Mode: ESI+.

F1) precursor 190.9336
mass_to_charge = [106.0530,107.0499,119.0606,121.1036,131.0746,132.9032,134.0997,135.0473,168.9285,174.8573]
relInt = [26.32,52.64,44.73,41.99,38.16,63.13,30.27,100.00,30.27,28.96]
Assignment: Formula: undetermined. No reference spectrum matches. Eluted at 8.8 min. Energy setting: 15.

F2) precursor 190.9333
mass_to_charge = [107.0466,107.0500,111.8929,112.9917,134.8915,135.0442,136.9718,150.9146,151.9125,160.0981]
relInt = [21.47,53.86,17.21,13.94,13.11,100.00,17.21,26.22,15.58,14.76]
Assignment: Formula: undetermined. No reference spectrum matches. Eluted at 8.6 min. Energy setting: 15.

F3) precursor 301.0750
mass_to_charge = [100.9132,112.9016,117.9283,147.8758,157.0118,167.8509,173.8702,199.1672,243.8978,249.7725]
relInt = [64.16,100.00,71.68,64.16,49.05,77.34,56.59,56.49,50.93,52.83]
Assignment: Tentative composition C18H15NaOP+. Another ion of the same compound would help confirm this. Some main peaks are unassigned, so the spectrum may be mixed. Eluted at 8.8 min. Energy setting: 15.

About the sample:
Instrument: Waters SYNAPT G2-S
